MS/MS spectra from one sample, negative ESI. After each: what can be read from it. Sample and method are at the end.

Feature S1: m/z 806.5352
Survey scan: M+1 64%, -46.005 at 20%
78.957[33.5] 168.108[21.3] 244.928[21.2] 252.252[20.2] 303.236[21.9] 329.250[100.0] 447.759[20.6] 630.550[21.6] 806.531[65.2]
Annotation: Ion formula probably C45H77NO9P-. This scan alone may not settle the call. Retention time: 6.4 min. Energy setting: 40.

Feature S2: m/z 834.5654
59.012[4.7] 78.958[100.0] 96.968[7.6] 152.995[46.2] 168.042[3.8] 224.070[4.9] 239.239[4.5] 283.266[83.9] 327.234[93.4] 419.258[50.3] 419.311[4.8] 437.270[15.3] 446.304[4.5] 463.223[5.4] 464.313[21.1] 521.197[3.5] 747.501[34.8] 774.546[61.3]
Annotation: Ion formula C47H81NO9P-; adduct and structure open. Class: Glycerophospholipids. The spectrum may be mixed. Retention time: 6.5 min. Energy setting: 40.
Assigned peaks: 152.995 C3H6O5P-; 224.070 C7H15NO5P-; 239.239 C16H31O-; 327.234 C22H31O2-; 419.258 C28H35O3-; 437.270 C28H37O4-; 446.304 C23H45NO5P-; 464.313 C23H47NO6P-; 747.501 C46H70NO5P-•; 774.546 C45H77NO7P- loss of C2H4O2

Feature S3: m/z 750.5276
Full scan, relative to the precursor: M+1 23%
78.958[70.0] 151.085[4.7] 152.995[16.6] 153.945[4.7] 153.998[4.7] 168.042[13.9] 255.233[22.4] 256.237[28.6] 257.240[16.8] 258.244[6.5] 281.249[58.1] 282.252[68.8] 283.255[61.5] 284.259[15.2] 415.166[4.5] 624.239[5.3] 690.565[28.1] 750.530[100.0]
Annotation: Ion formula C39H77NO10P-; adduct and structure open. This scan alone may not settle the call. Retention time: 6.6 min. Energy setting: 40.

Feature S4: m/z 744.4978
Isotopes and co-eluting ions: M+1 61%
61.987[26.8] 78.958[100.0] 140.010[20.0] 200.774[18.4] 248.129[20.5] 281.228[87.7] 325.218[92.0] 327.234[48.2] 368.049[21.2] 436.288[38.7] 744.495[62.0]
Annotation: Ion formula C43H71NO7P-; adduct and structure open. Retention time: 6.1 min. Energy setting: 40.

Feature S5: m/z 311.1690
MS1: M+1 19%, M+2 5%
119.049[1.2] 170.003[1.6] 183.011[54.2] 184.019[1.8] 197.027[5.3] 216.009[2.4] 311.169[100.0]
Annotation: Ion formula probably C17H27O3S-. The call may need more than this one scan. Retention time: 6.2 min. Energy setting: 40.
Ranked candidates for C17H28O3S [M-H]-: 0.09 4-undecan-3-ylbenzenesulfonic acid, CCCCCCCCC(CC)c1ccc(S(=O)(=O)O)cc1; 0.08 4-undecan-6-ylbenzenesulfonic acid, CCCCCC(CCCCC)c1ccc(S(=O)(=O)O)cc1; 0.05 C11-LAS, CCCCCCC(CCCC)c1ccc(S(=O)(=O)O)cc1; 0.05 4-undecan-2-ylbenzenesulfonic acid, CCCCCCCCCC(C)c1ccc(S(=O)(=O)O)cc1; 0.73 something else
Assigned peaks: 183.011 C8H7O3S-; 197.027 C9H9O3S-; 311.169 precursor

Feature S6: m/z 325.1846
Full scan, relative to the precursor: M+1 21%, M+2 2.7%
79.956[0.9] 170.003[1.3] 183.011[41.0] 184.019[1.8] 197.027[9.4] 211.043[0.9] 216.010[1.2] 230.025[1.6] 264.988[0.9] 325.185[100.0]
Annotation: [M-H]- of C18H30O3S; a weak lead is 4-dodecan-6-ylbenzenesulfonic acid, CCCCCCC(CCCCC)c1ccc(S(=O)(=O)O)cc1 or something close to it. Class: Benzene and substituted derivatives. Retention time: 6.3 min. Energy setting: 40.
Ranked candidates for C18H30O3S [M-H]-: 0.30 4-dodecan-3-ylbenzenesulfonic acid, CCCCCCCCCC(CC)c1ccc(S(=O)(=O)O)cc1; 0.09 4-dodecan-2-ylbenzenesulfonic acid, CCCCCCCCCCC(C)c1ccc(S(=O)(=O)O)cc1; 0.03 4-dodecan-6-ylbenzenesulfonic acid, CCCCCCC(CCCCC)c1ccc(S(=O)(=O)O)cc1; 0.03 4-(4,6,8-trimethylnonan-3-yl)benzenesulfonic acid, CCC(c1ccc(S(=O)(=O)O)cc1)C(C)CC(C)CC(C)C; 0.55 something else
Assigned peaks: 183.011 C8H7O3S-; 197.027 C9H9O3S-; 325.185 precursor

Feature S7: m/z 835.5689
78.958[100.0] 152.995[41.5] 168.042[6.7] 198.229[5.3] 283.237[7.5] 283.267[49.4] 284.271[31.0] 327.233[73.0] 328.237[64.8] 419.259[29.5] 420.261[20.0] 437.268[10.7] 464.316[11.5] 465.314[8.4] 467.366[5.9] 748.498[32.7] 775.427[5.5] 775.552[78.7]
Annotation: Ion formula C47H81NO9P-; adduct and structure open. Class: Glycerophospholipids. The selected precursor is its M+1 isotope peak. The spectrum may be mixed. Retention time: 6.5 min. Energy setting: 40.

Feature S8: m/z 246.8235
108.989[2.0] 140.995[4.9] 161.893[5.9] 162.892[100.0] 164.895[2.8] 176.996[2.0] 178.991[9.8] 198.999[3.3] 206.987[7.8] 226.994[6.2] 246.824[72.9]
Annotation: Likely inorganic or metal-containing ion. Retention time: 6.2 min. Energy setting: 40.

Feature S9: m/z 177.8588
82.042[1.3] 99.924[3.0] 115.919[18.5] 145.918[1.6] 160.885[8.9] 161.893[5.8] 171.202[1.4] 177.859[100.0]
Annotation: Likely inorganic or metal-containing ion. Retention time: 6.2 min. Energy setting: 40.

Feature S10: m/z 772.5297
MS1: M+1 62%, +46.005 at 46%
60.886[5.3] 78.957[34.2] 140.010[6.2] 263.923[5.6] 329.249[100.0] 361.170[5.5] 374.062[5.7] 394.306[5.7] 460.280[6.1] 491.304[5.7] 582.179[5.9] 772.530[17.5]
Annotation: Ion formula probably C45H75NO7P-. Another ion of the same compound would help confirm this. Retention time: 6.5 min. Energy setting: 40.
Assigned peaks: 329.249 C22H33O2-; 772.530 precursor

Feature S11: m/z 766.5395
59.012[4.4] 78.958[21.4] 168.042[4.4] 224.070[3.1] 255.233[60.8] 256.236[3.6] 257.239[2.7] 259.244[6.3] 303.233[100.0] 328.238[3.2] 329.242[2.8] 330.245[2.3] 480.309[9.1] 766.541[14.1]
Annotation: [M-H]- of C43H78NO8P; a weak lead is CCC=CCC=CCC=CCC=CCCCCCCC(=O)OCC(COP(=O)(O)OCCN(C)C)OC(=O)CCCCCCCCCCCCCCC or something close to it. Class: Glycerophospholipids. The spectrum may be mixed. Retention time: 6.3 min. Energy setting: 40.
Ranked candidates for C43H78NO8P [M-H]-: 0.17 CCCCCC=CCC=CCC=CCC=CCCCC(=O)OC(COC(=O)CCCCCCCCCCCCCCC)COP(=O)(O)OCCN(C)C; 0.06 CCC=CCC=CCC=CCC=CCCCCCCC(=O)OCC(COP(=O)(O)OCCN(C)C)OC(=O)CCCCCCCCCCCCCCC; 0.77 something else
Assigned peaks: 168.042 C4H11NO4P-; 255.233 C16H31O2-; 259.244 C19H31-; 303.233 C20H31O2-; 480.309 C23H47NO7P-; 766.541 precursor

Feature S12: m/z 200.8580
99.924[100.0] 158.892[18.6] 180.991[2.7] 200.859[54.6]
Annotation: Likely inorganic or metal-containing ion. Retention time: 6.1 min. Energy setting: 40.

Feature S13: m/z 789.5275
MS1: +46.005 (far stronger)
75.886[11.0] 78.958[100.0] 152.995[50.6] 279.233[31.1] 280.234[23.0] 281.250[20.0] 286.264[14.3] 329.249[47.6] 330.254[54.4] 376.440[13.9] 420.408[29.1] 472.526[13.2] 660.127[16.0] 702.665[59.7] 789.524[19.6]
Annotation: Ion formula C45H75NO8P-; adduct and structure open. The selected precursor is its M+1 isotope peak. Retention time: 6.3 min. Energy setting: 40.

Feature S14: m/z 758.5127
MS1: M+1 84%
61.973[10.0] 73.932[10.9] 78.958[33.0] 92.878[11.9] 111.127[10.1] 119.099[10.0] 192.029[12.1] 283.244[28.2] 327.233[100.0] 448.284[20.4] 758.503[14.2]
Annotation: C44H73NO7P-; most likely C44H74NO7P as [M-H]-. No structure assigned. Class: Glycerophospholipids. Retention time: 6.4 min. Energy setting: 40.
Assigned peaks: 192.029 C9H6NO4-; 283.244 C21H31-; 327.233 C22H31O2-

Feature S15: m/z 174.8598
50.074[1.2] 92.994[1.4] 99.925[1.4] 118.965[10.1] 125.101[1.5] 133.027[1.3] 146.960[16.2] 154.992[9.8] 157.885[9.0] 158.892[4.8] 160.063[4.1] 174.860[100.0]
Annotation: Likely inorganic or metal-containing ion. Retention time: 6.2 min. Energy setting: 40.

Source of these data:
Species: Mus musculus
Instrument: Thermo Q Exactive Plus Orbitrap
Sample: method: negative ion mode, reversed phase C18; time: 8 weeks post-surgery; treatment: transverse aortic constriction; material: heart; genotype: hepatocyte-specific Fgf21 knockout (Alb-Cre); chromatography: Reversed phase; ACQUITY UPLC CSH C18 (100 x 2.1mm,1.7um)
Title: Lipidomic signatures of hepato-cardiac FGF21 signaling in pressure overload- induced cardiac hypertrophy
